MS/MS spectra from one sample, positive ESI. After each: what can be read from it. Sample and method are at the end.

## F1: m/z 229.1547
[58.0656,0.01] = C3H8N+ (C8H13NO3 lost)
[60.0812,0.03] = C3H10N+ (C8H11NO3 lost)
[67.0545,0.01] = C5H7+ (C6H14N2O3 lost)
[70.0654,0.07] = C4H8N+ (C7H13NO3 lost)
[80.0497,0.01] = C5H6N+ (C6H15NO3 lost)
[85.0285,0.03] = C4H5O2+ (C7H16N2O lost)
[91.8902,0.01]
[111.0440,0.01] = C6H7O2+ (C5H14N2O lost)
[114.0551,0.01] = C5H8NO2+ (C6H13NO lost)
[124.0394,0.01] = C6H6NO2+ (C5H15NO lost)
[124.0758,0.02] = C7H10NO+ (C4H11NO2 lost)
[127.0325,0.01]
[142.0863,0.12] = C7H12NO2+ (C4H9NO lost)
[143.0898,0.01]
[170.0811,0.01] = C8H12NO3+ (C3H9N lost)
[185.0712,0.01]
[186.1058,0.01]
[212.0924,0.01]
[212.1280,0.01] = C11H18NO3+ (NH3 lost)
[213.0655,0.01]
[229.1548,1.00] = C11H21N2O3+ precursor
-> [M]+ of C11H21N2O3; best candidate, uncertain: Tmap, CC(C(=O)N1CCCC1C(=O)[O-])[N+](C)(C)C. Confidence 0.68. Elutes at 22 s.
Possible structures for C11H20N2O3 [M]+ (probability): Tmap, CC(C(=O)N1CCCC1C(=O)[O-])[N+](C)(C)C (68%) | other (32%)

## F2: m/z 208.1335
[58.0655,0.06] = C3H8N+ (C9H10O2 lost)
[60.0813,0.06] = C3H10N+ (C9H8O2 lost)
[70.0655,0.06] = C4H8N+ (C8H10O2 lost)
[81.0336,0.13] = C5H5O+ (C7H13NO lost)
[83.0493,0.06] = C5H7O+ (C7H11NO lost)
[94.0651,0.08] = C6H8N+ (C6H10O2 lost)
[107.0492,0.08] = C7H7O+ (C5H11NO lost)
[111.0440,0.13] = C6H7O2+ (C6H11N lost)
[117.0695,0.05] = C9H9+ (C3H9NO2 lost)
[124.0759,0.05] = C7H10NO+ (C5H8O lost)
[131.0492,0.22] = C9H7O+ (C3H11NO lost)
[136.0757,0.09] = C8H10NO+ (C4H8O lost)
[149.0600,0.13] = C9H9O2+ (C3H9N lost)
[150.0552,0.06] = C8H8NO2+ (C4H10 lost)
[162.0914,0.14] = C10H12NO+ (C2H6O lost)
[163.0868,0.10]
[180.1019,0.11] = C10H14NO2+ (C2H4 lost)
[190.0863,0.22]
[190.1072,0.06]
[191.1180,0.09]
[192.1017,0.08] = C11H14NO2+ (CH4 lost)
[208.1333,1.00] = C12H18NO2+ precursor
-> Tentative composition C12H18NO2+. Confidence 0.86. Elutes at 32 s.

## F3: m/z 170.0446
[55.0548,0.06] = C4H7+ (C3HNO4 lost)
[81.0337,0.05] = C5H5O+ (C2H3NO3 lost)
[83.0857,0.05]
[84.9598,0.06]
[88.9526,0.06]
[89.0710,0.06]
[95.0128,1.00] = C5H3O2+ (C2H5NO2 lost)
[100.1121,0.37]
[110.0602,0.07]
[111.0441,0.07] = C6H7O2+ (CHNO2 lost)
[111.0805,0.06]
[124.0394,0.54] = C6H6NO2+ (CH2O2 lost)
[125.0963,0.05]
[126.0550,0.17] = C6H8NO2+ (CO2 lost)
[127.0390,0.09] = C6H7O3+ (HNCO lost)
[128.0707,0.06]
[142.0500,0.06] = C6H8NO3+ (CO lost)
[148.9771,0.08]
[151.0865,0.13]
[152.0343,0.05] = C7H6NO3+ (H2O lost)
[152.0706,0.06]
[153.0659,0.06]
-> [M+H]+ of C7H7NO4; probably N-(2-furoyl)glycine, O=C(O)CNC(=O)c1ccco1 or a near isomer. Confidence 0.75. Elutes at 35 s.
Possible structures for C7H7NO4 [M+H]+ (probability): N-(2-furoyl)glycine, O=C(O)CNC(=O)c1ccco1 (49%) | other (51%)

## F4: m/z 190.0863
[73.0287,0.22] = C3H5O2+ (C8H7N lost)
[81.0337,0.41] = C5H5O+ (C6H7NO lost)
[84.0446,0.19] = C4H6NO+ (C7H6O lost)
[88.0758,0.23]
[94.0652,0.44] = C6H8N+ (C5H4O2 lost)
[96.0444,0.47] = C5H6NO+ (C6H6O lost)
[97.0285,0.48] = C5H5O2+ (C6H7N lost)
[98.0602,0.33] = C5H8NO+ (C6H4O lost)
[108.0443,0.55] = C6H6NO+ (C5H6O lost)
[109.0285,0.19] = C6H5O2+ (C5H7N lost)
[109.1016,0.24]
[111.0439,0.19] = C6H7O2+ (C5H5N lost)
[122.0601,0.23] = C7H8NO+ (C4H4O lost)
[134.0815,0.22]
[144.0658,0.32]
[155.1067,0.32]
[162.0763,0.30]
[164.0714,0.25] = C9H10NO2+ (C2H2 lost)
[172.0970,0.44]
[173.0709,0.29]
[173.1175,0.36]
[190.0864,1.00] = C11H12NO2+ precursor
-> Likely formula C11H11NO2 ([M+H]+, ion C11H12NO2+). This scan alone may not settle the call. Confidence 0.77. Elutes at 39 s.

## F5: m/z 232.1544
[71.0495,0.12] = C4H7O+ (C7H15NO3 lost)
[80.0496,0.19]
[81.0337,0.30] = C5H5O+ (C6H17NO3 lost)
[95.0856,0.14] = C7H11+ (C4H11NO4 lost)
[97.0647,0.19] = C6H9O+ (C5H13NO3 lost)
[111.0441,0.28] = C6H7O2+ (C5H15NO2 lost)
[111.0805,0.13] = C7H11O+ (C4H11NO3 lost)
[115.0754,0.17] = C6H11O2+ (C5H11NO2 lost)
[133.1010,0.14] = C10H13+ (CH9NO4 lost)
[138.0550,0.19]
[139.0755,0.19] = C8H11O2+ (C3H11NO2 lost)
[155.0703,0.42] = C8H11O3+ (C3H11NO lost)
[169.1224,0.11] = C10H17O2+ (CH5NO2 lost)
[170.1177,0.53] = C9H16NO2+ (C2H6O2 lost)
[171.1380,0.11] = C10H19O2+ (CH3NO2 lost)
[173.0811,0.48] = C8H13O4+ (C3H9N lost)
[188.0707,0.11]
[188.1282,0.12] = C9H18NO3+ (C2H4O lost)
[199.0964,0.12]
[215.0819,0.43]
[216.0656,0.13]
[217.1072,1.00]
-> Ion formula C11H22NO4+; adduct and structure open. Confidence 0.95. Elutes at 82 s.

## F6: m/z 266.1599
[55.0547,0.13] = C4H7+
[56.9823,0.05]
[57.0655,0.05]
[69.0703,0.07] = C5H9+ (C6H15NO6 lost)
[81.0334,0.07] = C5H5O+ (C6H19NO5 lost)
[83.0857,0.60] = C6H11+ (C5H13NO6 lost)
[84.0889,0.08]
[95.0647,0.06]
[101.0397,0.06]
[111.0805,0.48] = C7H11O+ (C4H13NO5 lost)
[128.9474,0.06]
[129.0909,0.09] = C7H13O2+ (C4H11NO4 lost)
[139.0752,0.08] = C8H11O2+ (C3H13NO4 lost)
[144.0470,0.06]
[156.1618,0.06]
[157.0861,0.36] = C8H13O3+ (C3H11NO3 lost)
[158.0896,0.07]
[175.0966,0.66] = C8H15O4+ (C3H9NO2 lost)
[213.1122,1.00] = C11H17O4+ (2 H2O + NH3 lost)
[214.1155,0.14]
[231.1229,0.79] = C11H19O5+ (H2O + NH3 lost)
-> Tentatively the lipid MG 8:1;O2 (C11H20O6, [M+NH4]+). Confidence 0.76. Elutes at 125 s.

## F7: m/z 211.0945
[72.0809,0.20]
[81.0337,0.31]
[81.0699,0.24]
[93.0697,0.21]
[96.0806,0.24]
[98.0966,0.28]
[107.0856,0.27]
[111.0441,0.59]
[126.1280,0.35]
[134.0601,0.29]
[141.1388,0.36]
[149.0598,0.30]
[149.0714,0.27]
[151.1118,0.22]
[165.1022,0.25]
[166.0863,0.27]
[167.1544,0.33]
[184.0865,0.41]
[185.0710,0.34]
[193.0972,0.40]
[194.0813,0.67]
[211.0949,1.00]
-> Ion formula C9H16NaO4+; adduct and structure open. This ion alone may not settle the call. Some main peaks are unassigned, so the spectrum may be mixed. Elutes at 172 s.

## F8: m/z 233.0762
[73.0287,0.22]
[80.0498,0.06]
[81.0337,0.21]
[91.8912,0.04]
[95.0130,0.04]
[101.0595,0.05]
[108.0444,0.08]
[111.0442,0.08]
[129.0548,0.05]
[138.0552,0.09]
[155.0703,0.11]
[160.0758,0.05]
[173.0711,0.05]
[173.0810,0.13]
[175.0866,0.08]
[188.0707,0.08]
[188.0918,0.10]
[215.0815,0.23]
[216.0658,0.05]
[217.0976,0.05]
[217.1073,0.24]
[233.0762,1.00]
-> Small ions: 155.0703 C8H11O3+, 129.0548 C6H9O3+, 108.0444 C6H6NO+, 101.0595 C5H9O2+, 95.0130 C5H3O2+, 81.0337 C5H5O+, 80.0498 C5H6N+, 73.0287 C3H5O2+. Elutes at 172 s.

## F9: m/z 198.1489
[67.0546,0.37] = C5H7+ (C6H13NO2 lost)
[71.0495,0.43] = C4H7O+ (C7H13NO lost)
[72.0448,0.96] = C3H6NO+ (C8H14O lost)
[72.0812,0.47] = C4H10N+ (C7H10O2 lost)
[74.0968,0.47] = C4H12N+ (C7H8O2 lost)
[79.0545,0.33] = C6H7+ (C5H13NO2 lost)
[81.0702,0.46] = C6H9+ (C5H11NO2 lost)
[85.0286,0.39] = C4H5O2+ (C7H15N lost)
[85.0649,0.36] = C5H9O+ (C6H11NO lost)
[95.0857,0.47] = C7H11+ (C4H9NO2 lost)
[107.0856,0.72] = C8H11+ (C3H9NO2 lost)
[121.0760,0.52]
[121.1013,0.42] = C9H13+ (C2H7NO2 lost)
[123.0804,0.36] = C8H11O+ (C3H9NO lost)
[125.0961,0.43] = C8H13O+ (C3H7NO lost)
[128.9509,0.58]
[135.0804,0.67] = C9H11O+ (C2H9NO lost)
[163.0867,1.00]
[170.0840,0.69]
[170.1541,0.57] = C10H20NO+ (CO lost)
[181.0974,0.80]
[198.1492,0.85] = C11H20NO2+ precursor
-> Likely formula C11H19NO2 ([M+H]+, ion C11H20NO2+). Confidence 0.79. Elutes at 174 s.

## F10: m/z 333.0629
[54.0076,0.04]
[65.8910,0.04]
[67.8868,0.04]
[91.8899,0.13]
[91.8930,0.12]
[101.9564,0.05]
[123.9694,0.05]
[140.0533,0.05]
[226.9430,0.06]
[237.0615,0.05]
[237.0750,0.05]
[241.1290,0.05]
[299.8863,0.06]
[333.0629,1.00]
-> Ion formula C12H14N4NaO4S+; adduct and structure open. This ion alone may not settle the call. Elutes at 201 s.

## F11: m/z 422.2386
[69.0702,0.15] = C5H9+
[83.0857,0.39] = C6H11+
[97.1012,0.18] = C7H13+
[111.0804,0.22] = C7H11O+
[125.0598,0.13] = C7H9O2+
[125.0961,0.22] = C8H13O+
[143.0703,0.40] = C7H11O3+
[157.0859,0.20] = C8H13O3+
[171.1018,0.11] = C9H15O3+
[175.0965,0.35] = C8H15O4+
[189.1120,0.24] = C9H17O4+
[199.0965,0.37] = C10H15O4+
[213.1122,1.00] = C11H17O4+
[214.1155,0.13]
[217.1073,0.33] = C10H17O5+
[227.1280,0.80] = C12H19O4+ (C7H17NO5 lost)
[228.1311,0.10]
[231.1228,0.47] = C11H19O5+ (C8H17NO4 lost)
[245.1385,0.28] = C12H21O5+ (C7H15NO4 lost)
[369.1906,0.11] = C19H29O7+ (2 H2O + NH3 lost)
[387.2018,0.72] = C19H31O8+ (H2O + NH3 lost)
[388.2053,0.19]
-> Tentative composition C19H36NO9+. Elutes at 209 s.

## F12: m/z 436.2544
[55.0547,0.12] = C4H7+
[83.0857,0.53] = C6H11+
[97.1013,0.32] = C7H13+
[107.0856,0.08] = C8H11+
[111.0805,0.29] = C7H11O+
[125.0962,0.51] = C8H13O+
[139.0754,0.08] = C8H11O2+
[157.0860,0.31] = C8H13O3+
[171.1017,0.22] = C9H15O3+
[175.0965,0.35] = C8H15O4+
[189.1122,0.40] = C9H17O4+
[213.1122,0.67] = C11H17O4+
[214.1156,0.09]
[227.1280,0.80] = C12H19O4+
[228.1312,0.09]
[231.1229,1.00] = C11H19O5+
[232.1264,0.13]
[245.1385,0.90] = C12H21O5+ (C8H17NO4 lost)
[246.1420,0.09]
[383.2070,0.13] = C20H31O7+ (2 H2O + NH3 lost)
[401.2173,0.41] = C20H33O8+ (H2O + NH3 lost)
[402.2205,0.10]
-> Tentative composition C20H38NO9+. Elutes at 218 s.

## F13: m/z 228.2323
[55.0547,0.02] = C4H7+ (C10H23NO lost)
[57.0704,0.03] = C4H9+ (C10H21NO lost)
[67.0546,0.05] = C5H7+ (C9H23NO lost)
[70.0654,0.03] = C4H8N+ (C10H22O lost)
[81.0701,0.08] = C6H9+ (C8H21NO lost)
[83.0857,0.06] = C6H11+ (C8H19NO lost)
[85.0650,0.02] = C5H9O+ (C9H21N lost)
[88.0757,0.08] = C4H10NO+ (C10H20 lost)
[90.9766,0.02]
[91.8906,0.07]
[93.0701,0.03] = C7H9+ (C7H21NO lost)
[95.0856,0.10] = C7H11+ (C7H19NO lost)
[97.0651,0.03] = C6H9O+ (C8H21N lost)
[100.1123,0.02] = C6H14N+ (C8H16O lost)
[109.1014,0.11] = C8H13+ (C6H17NO lost)
[119.0856,0.02]
[133.1012,0.04]
[135.1170,0.03]
[175.1483,0.05]
[193.1588,0.03]
[195.1381,0.02]
[228.2325,1.00] = C14H30NO+ precursor
-> Tentative composition C14H30NO+. Confidence 0.90. Elutes at 224 s.
Possible structures for C14H29NO [M+H]+ (probability): Tetradecanamide, CCCCCCCCCCCCCC(N)=O (35%) | N-methyl-1-(3-methyloxolan-2-yl)octan-1-amine, CCCCCCCC(NC)C1OCCC1C (5%) | other (60%)

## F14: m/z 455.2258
[80.9993,0.02]
[91.8909,0.04]
[97.1013,0.06] = C7H13+
[107.0857,0.04] = C8H11+
[108.9583,0.02]
[125.0962,0.11] = C8H13O+
[153.0910,0.02] = C9H13O2+
[169.1295,0.02]
[171.1017,0.06] = C9H15O3+
[189.1122,0.09] = C9H17O4+
[201.1661,0.02]
[211.0942,0.41] = C9H16NaO4+
[212.0975,0.03]
[243.9645,0.02]
[245.1384,0.09] = C12H21O5+
[267.1205,0.27] = C12H20NaO5+ (C9H16O4 lost)
[268.1245,0.03]
[312.8425,0.02]
[338.6693,0.02]
[371.0586,0.02]
[392.7231,0.02]
[455.2254,1.00] = C21H36NaO9+ precursor
-> Tentative composition C21H36NaO9+. Elutes at 230 s.

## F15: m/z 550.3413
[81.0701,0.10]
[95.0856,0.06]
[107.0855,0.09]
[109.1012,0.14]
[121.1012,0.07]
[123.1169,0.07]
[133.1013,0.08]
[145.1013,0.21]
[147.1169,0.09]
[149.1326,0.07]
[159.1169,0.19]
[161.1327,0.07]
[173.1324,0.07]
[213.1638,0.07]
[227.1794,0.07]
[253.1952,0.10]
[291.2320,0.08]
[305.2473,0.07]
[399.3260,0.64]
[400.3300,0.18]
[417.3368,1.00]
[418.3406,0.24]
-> Ion formula C27H52NO8S+; adduct and structure open. Elutes at 232 s.

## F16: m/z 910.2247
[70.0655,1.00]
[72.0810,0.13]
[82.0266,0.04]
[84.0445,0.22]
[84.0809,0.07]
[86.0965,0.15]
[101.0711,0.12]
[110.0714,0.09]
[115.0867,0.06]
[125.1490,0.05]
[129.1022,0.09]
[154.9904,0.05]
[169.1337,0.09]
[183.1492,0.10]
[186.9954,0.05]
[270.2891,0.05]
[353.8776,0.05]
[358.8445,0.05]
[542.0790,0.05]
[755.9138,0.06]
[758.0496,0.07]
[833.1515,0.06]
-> Small ions: 169.1337 C9H17N2O+, 129.1022 C6H13N2O+, 115.0867 C5H11N2O+, 110.0714 C5H8N3+, 101.0711 C4H9N2O+, 86.0965 C5H12N+, 84.0809 C5H10N+, 84.0445 C4H6NO+, 72.0810 C4H10N+, 70.0655 C4H8N+. Elutes at 234 s.

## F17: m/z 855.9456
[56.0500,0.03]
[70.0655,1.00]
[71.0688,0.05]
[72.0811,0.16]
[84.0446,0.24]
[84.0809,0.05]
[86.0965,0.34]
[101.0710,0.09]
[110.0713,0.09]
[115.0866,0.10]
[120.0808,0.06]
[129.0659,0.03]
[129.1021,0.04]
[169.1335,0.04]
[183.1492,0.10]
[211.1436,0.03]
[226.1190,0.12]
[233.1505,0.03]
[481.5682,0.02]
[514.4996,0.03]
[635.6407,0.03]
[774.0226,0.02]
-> Small ions: 120.0808 C8H10N+, 115.0866 C5H11N2O+, 110.0713 C5H8N3+, 101.0710 C4H9N2O+, 86.0965 C5H12N+, 84.0809 C5H10N+, 84.0446 C4H6NO+, 72.0811 C4H10N+, 70.0655 C4H8N+. Elutes at 236 s.

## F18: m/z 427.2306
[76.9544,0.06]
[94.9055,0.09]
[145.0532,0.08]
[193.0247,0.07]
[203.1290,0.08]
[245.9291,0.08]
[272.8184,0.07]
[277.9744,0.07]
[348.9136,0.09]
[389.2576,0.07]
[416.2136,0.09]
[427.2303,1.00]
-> Ion formula C20H36NaO8+; adduct and structure open. This ion alone may not settle the call. Elutes at 237 s.

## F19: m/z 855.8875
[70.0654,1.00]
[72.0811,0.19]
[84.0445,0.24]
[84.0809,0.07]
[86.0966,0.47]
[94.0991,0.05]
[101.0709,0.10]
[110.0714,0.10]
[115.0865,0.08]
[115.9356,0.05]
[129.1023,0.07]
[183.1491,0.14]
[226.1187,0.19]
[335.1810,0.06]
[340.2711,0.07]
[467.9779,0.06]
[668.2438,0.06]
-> Small ions: 129.1023 C6H13N2O+, 115.0865 C5H11N2O+, 110.0714 C5H8N3+, 101.0709 C4H9N2O+, 86.0966 C5H12N+, 84.0809 C5H10N+, 84.0445 C4H6NO+, 72.0811 C4H10N+, 70.0654 C4H8N+. Elutes at 244 s.

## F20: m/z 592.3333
[55.0547,0.08] = C4H7+
[83.0857,0.18] = C6H11+
[91.8909,0.10]
[97.1013,0.18] = C7H13+
[111.0805,0.10] = C7H11O+
[125.0961,0.21] = C8H13O+
[139.0753,0.12] = C8H11O2+
[143.0704,0.12] = C7H11O3+
[157.0860,0.16] = C8H13O3+
[171.1017,0.09] = C9H15O3+
[175.0966,0.16] = C8H15O4+
[189.1121,0.21] = C9H17O4+
[199.0966,0.10] = C10H15O4+
[213.1121,0.46] = C11H17O4+
[227.1280,1.00] = C12H19O4+
[228.1313,0.17]
[245.1384,0.12] = C12H21O5+
[369.1910,0.09] = C19H29O7+
[383.2065,0.17] = C20H31O7+
[387.2018,0.26] = C19H31O8+
[401.2167,0.18] = C20H33O8+ (C8H17NO4 lost)
[415.2326,0.08] = C21H35O8+ (C7H15NO4 lost)
-> Tentative composition C28H50NO12+. Elutes at 258 s.

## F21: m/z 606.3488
[55.0548,0.14] = C4H7+
[67.0547,0.06] = C5H7+
[83.0857,0.29] = C6H11+
[97.1013,0.31] = C7H13+
[107.0856,0.08] = C8H11+
[111.0805,0.12] = C7H11O+
[125.0962,0.44] = C8H13O+
[139.0753,0.08] = C8H11O2+
[153.0910,0.12] = C9H13O2+
[157.0860,0.14] = C8H13O3+
[171.1017,0.20] = C9H15O3+
[175.0967,0.19] = C8H15O4+
[189.1122,0.32] = C9H17O4+
[213.1122,0.51] = C11H17O4+
[227.1280,1.00] = C12H19O4+
[228.1313,0.14]
[245.1386,0.09] = C12H21O5+
[383.2066,0.28] = C20H31O7+
[397.2230,0.12] = C21H33O7+
[401.2173,0.29] = C20H33O8+
[402.2212,0.08]
[415.2325,0.11] = C21H35O8+ (C8H17NO4 lost)
-> Tentative composition C29H52NO12+. Elutes at 268 s.

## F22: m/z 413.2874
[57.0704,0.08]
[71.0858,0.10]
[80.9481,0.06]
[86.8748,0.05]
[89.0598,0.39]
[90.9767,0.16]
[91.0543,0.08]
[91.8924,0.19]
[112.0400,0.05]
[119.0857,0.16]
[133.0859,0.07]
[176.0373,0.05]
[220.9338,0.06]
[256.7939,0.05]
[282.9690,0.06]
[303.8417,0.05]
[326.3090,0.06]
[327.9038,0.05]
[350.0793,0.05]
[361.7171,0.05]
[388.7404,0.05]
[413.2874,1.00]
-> Ion formula C21H42NaO6+; adduct and structure open. This ion alone may not settle the call. Elutes at 272 s.

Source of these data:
Sample origin: Homo sapiens
Instrument: Q Exactive
This injection: material: human milk
Keywords: Human milk, Breastmilk
